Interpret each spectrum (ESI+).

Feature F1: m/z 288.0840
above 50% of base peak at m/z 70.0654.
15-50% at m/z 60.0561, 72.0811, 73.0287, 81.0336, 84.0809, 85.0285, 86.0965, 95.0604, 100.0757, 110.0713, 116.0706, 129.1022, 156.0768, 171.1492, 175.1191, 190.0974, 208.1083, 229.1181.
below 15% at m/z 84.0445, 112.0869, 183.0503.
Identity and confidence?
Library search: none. No confident formula. Low-mass fragments fit 116.0706 C5H10NO2+, 95.0604 C5H7N2+, 86.0965 C5H12N+, 85.0285 C4H5O2+, 84.0809 C5H10N+, 84.0445 C4H6NO+, 73.0287 C3H5O2+, 72.0811 C4H10N+, 70.0654 C4H8N+. Eluted at 0.3 min.

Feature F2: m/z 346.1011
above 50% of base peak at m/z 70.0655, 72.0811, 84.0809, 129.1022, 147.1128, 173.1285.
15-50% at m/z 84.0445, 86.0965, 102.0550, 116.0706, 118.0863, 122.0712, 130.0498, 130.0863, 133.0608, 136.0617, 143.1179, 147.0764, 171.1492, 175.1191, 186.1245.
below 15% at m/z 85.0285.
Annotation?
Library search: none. No confident formula. Low-mass fragments fit 130.0498 C5H8NO3+, 118.0863 C5H12NO2+, 116.0706 C5H10NO2+, 102.0550 C4H8NO2+, 86.0965 C5H12N+, 85.0285 C4H5O2+, 84.0809 C5H10N+, 84.0445 C4H6NO+, 72.0811 C4H10N+, 70.0655 C4H8N+. Eluted at 0.3 min.

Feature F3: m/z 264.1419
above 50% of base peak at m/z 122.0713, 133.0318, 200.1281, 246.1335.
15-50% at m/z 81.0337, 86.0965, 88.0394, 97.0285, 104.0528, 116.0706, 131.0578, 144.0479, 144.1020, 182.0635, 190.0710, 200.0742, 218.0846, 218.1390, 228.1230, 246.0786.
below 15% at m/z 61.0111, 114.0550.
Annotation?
Ion formula probably C11H22NO6+. This scan alone may not settle the call. Eluted at 0.3 min.
Peak assignments: m/z 246.1335 C11H20NO5+ loss of H2O | m/z 228.1230 C11H18NO4+ loss of 2 H2O | m/z 218.1390 C10H20NO4+ loss of CH2O2 | m/z 200.1281 C10H18NO3+ loss of CH2O2 + H2O | m/z 190.0710 C7H12NO5+ loss of C4H10O | m/z 144.1020 C7H14NO2+ loss of C4H8O4 | m/z 116.0706 C5H10NO2+ loss of C6H12O4 | m/z 114.0550 C5H8NO2+ loss of C6H14O4 | m/z 97.0285 C5H5O2+ loss of C6H17NO4 | m/z 88.0394 C3H6NO2+ loss of C8H16O4 | m/z 86.0965 C5H12N+ loss of C6H10O6 | m/z 81.0337 C5H5O+ loss of C6H17NO5
Structure candidates for C11H21NO6 [M+H]+, most likely first: CC(C)CC(NCC(=O)C(O)C(O)CO)C(=O)O: 12% | CC(C)CC(NCC1(O)OCC(O)C1O)C(=O)O (in silico): 3% | other: 85%

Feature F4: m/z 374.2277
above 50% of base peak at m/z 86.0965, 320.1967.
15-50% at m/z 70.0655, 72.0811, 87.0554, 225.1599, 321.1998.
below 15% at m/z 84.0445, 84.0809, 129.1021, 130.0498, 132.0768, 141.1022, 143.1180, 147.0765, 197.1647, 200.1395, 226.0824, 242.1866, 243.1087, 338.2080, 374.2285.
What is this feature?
Ion formula probably C17H32N3O6+. This scan alone may not settle the call. Eluted at 0.7 min.
Peak assignments: m/z 374.2285 precursor | m/z 338.2080 C17H28N3O4+ loss of 2 H2O | m/z 320.1967 C17H26N3O3+ loss of 3 H2O | m/z 242.1866 C12H24N3O2+ loss of C5H8O4 | m/z 225.1599 C12H21N2O2+ loss of C5H11NO4 | m/z 200.1395 C9H18N3O2+ loss of C8H14O4 | m/z 197.1647 C11H21N2O+ loss of C6H11NO5 | m/z 147.0765 C5H11N2O3+ | m/z 143.1180 C7H15N2O+ | m/z 141.1022 C7H13N2O+ | m/z 132.0768 C4H10N3O2+ | m/z 130.0498 C5H8NO3+ | m/z 87.0554 C3H7N2O+ | m/z 86.0965 C5H12N+ | m/z 84.0809 C5H10N+ | m/z 84.0445 C4H6NO+ | m/z 72.0811 C4H10N+ | m/z 70.0655 C4H8N+
Structure candidates for C17H31N3O6 [M+H]+, most likely first: Ile-Ile-Glu, CCC(C)C(N)C(=O)NC(C(=O)NC(CCC(=O)O)C(=O)O)C(C)CC: 10% | Leu-Leu-Glu, CC(C)CC(N)C(=O)NC(CC(C)C)C(=O)NC(CCC(=O)O)C(=O)O: 7% | Ile-Leu-Glu, CCC(C)C(N)C(=O)NC(CC(C)C)C(=O)NC(CCC(=O)O)C(=O)O: 4% | Leu-Ile-Glu, CCC(C)C(NC(=O)C(N)CC(C)C)C(=O)NC(CCC(=O)O)C(=O)O: 3% | other: 76%

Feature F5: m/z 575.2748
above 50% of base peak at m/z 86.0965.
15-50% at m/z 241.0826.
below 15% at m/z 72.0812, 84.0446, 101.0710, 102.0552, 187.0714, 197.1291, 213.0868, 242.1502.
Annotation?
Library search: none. No confident formula. Low-mass fragments fit 101.0710 C4H9N2O+, 86.0965 C5H12N+, 84.0446 C4H6NO+, 72.0812 C4H10N+. Eluted at 0.7 min.

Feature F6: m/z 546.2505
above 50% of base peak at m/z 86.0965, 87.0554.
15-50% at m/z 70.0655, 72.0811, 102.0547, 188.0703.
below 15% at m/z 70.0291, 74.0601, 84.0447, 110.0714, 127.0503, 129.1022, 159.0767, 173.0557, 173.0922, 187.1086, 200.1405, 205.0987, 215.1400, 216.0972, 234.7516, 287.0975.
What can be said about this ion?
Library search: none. No confident formula. Low-mass fragments fit 102.0547 C4H8NO2+, 87.0554 C3H7N2O+, 86.0965 C5H12N+, 84.0447 C4H6NO+, 74.0601 C3H8NO+, 72.0811 C4H10N+, 70.0655 C4H8N+, 70.0291 C3H4NO+. Eluted at 1.0 min.

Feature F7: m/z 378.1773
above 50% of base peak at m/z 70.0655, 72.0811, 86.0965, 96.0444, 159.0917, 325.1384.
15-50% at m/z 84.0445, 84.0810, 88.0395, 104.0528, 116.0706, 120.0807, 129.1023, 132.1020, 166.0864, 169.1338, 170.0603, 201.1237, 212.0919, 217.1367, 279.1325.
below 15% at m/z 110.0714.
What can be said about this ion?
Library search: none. No confident formula. Low-mass fragments fit 116.0706 C5H10NO2+, 88.0395 C3H6NO2+, 86.0965 C5H12N+, 84.0810 C5H10N+, 84.0445 C4H6NO+, 72.0811 C4H10N+, 70.0655 C4H8N+. Eluted at 1.1 min.

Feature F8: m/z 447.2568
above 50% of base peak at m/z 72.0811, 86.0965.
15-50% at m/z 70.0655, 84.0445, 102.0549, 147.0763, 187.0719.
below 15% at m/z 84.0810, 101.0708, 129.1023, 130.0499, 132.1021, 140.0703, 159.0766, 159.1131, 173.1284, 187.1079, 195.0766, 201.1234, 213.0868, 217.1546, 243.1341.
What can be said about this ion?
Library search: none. No confident formula. Low-mass fragments fit 130.0499 C5H8NO3+, 102.0549 C4H8NO2+, 101.0708 C4H9N2O+, 86.0965 C5H12N+, 84.0810 C5H10N+, 84.0445 C4H6NO+, 72.0811 C4H10N+, 70.0655 C4H8N+. Eluted at 1.4 min.

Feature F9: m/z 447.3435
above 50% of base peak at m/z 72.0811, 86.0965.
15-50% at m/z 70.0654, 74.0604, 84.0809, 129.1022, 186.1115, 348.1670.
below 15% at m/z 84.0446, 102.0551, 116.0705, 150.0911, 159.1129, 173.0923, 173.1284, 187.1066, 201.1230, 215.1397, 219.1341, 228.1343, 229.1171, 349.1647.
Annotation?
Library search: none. Ranked ion formulas (unconfirmed): C23H47N2O6+ (score 0.27, explains 91%). Low-mass fragments fit 116.0705 C5H10NO2+, 102.0551 C4H8NO2+, 86.0965 C5H12N+, 84.0809 C5H10N+, 84.0446 C4H6NO+, 74.0604 C3H8NO+, 72.0811 C4H10N+, 70.0654 C4H8N+. Eluted at 1.6 min.

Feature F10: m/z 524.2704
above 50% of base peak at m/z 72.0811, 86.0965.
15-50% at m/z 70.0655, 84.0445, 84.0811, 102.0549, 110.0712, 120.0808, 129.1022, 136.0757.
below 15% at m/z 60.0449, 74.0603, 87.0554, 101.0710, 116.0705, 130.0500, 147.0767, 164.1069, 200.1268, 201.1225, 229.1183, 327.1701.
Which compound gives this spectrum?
Ion formula probably C22H39N5NaO8+. Another ion of the same compound would help confirm this. Eluted at 2.0 min.
Peak assignments: m/z 164.1069 C10H14NO+ | m/z 136.0757 C8H10NO+ | m/z 130.0500 C5H8NO3+ | m/z 116.0705 C5H10NO2+ | m/z 110.0712 C5H8N3+ | m/z 102.0549 C4H8NO2+ | m/z 101.0710 C4H9N2O+ | m/z 87.0554 C3H7N2O+ | m/z 86.0965 C5H12N+ | m/z 84.0811 C5H10N+ | m/z 84.0445 C4H6NO+ | m/z 74.0603 C3H8NO+ | m/z 72.0811 C4H10N+ | m/z 70.0655 C4H8N+ | m/z 60.0449 C2H6NO+

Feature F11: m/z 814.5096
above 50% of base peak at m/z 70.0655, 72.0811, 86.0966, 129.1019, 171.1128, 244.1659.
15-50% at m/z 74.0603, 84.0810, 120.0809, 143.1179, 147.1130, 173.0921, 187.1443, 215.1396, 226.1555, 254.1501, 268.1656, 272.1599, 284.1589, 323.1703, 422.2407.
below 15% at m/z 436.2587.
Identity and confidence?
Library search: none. No confident formula. Low-mass fragments fit 86.0966 C5H12N+, 84.0810 C5H10N+, 74.0603 C3H8NO+, 72.0811 C4H10N+, 70.0655 C4H8N+. Eluted at 2.1 min.

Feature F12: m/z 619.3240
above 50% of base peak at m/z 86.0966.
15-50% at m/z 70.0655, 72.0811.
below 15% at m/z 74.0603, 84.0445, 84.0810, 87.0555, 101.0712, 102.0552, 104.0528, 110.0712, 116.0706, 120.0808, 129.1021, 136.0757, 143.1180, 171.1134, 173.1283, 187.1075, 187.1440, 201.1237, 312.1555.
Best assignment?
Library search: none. No confident formula. Low-mass fragments fit 116.0706 C5H10NO2+, 102.0552 C4H8NO2+, 101.0712 C4H9N2O+, 87.0555 C3H7N2O+, 86.0966 C5H12N+, 84.0810 C5H10N+, 84.0445 C4H6NO+, 74.0603 C3H8NO+, 72.0811 C4H10N+, 70.0655 C4H8N+. Eluted at 2.1 min.

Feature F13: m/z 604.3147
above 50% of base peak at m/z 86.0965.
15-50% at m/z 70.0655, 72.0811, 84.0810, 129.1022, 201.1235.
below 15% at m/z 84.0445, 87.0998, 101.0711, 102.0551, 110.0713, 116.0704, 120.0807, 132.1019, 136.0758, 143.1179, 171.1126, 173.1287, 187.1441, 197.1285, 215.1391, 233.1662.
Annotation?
Ion formula probably C26H46N5O11+. Eluted at 2.2 min.
Peak assignments: m/z 233.1662 C14H21N2O+ | m/z 215.1391 C10H19N2O3+ | m/z 201.1235 C9H17N2O3+ | m/z 197.1285 C10H17N2O2+ | m/z 187.1441 C9H19N2O2+ | m/z 173.1287 C8H17N2O2+ | m/z 171.1126 C8H15N2O2+ | m/z 143.1179 C7H15N2O+ | m/z 136.0758 C8H10NO+ | m/z 132.1019 C6H14NO2+ | m/z 116.0704 C5H10NO2+ | m/z 110.0713 C5H8N3+ | m/z 102.0551 C4H8NO2+ | m/z 101.0711 C4H9N2O+ | m/z 86.0965 C5H12N+ | m/z 84.0810 C5H10N+ | m/z 84.0445 C4H6NO+ | m/z 72.0811 C4H10N+ | m/z 70.0655 C4H8N+

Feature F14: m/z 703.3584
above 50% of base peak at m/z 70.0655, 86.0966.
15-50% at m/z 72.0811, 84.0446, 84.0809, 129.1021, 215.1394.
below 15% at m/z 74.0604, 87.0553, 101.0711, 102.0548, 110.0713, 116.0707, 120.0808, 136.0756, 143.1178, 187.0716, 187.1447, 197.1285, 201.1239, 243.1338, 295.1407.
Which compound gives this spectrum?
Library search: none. No confident formula. Low-mass fragments fit 116.0707 C5H10NO2+, 102.0548 C4H8NO2+, 101.0711 C4H9N2O+, 86.0966 C5H12N+, 84.0809 C5H10N+, 84.0446 C4H6NO+, 74.0604 C3H8NO+, 72.0811 C4H10N+, 70.0655 C4H8N+. Eluted at 2.3 min.

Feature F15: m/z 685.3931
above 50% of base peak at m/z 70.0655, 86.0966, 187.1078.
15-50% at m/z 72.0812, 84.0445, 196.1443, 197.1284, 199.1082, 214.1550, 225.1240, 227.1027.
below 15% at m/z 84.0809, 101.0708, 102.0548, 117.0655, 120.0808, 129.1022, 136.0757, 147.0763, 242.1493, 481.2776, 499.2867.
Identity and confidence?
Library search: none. No confident formula. Low-mass fragments fit 102.0548 C4H8NO2+, 101.0708 C4H9N2O+, 86.0966 C5H12N+, 84.0809 C5H10N+, 84.0445 C4H6NO+, 72.0812 C4H10N+, 70.0655 C4H8N+. Eluted at 2.3 min.

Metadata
Source: Mus musculus
Instrument: Q Exactive
Strain: C57BL/6N
Material: feces
Method: C18 UHPLC, Q Exactive, positive mode
Dataset: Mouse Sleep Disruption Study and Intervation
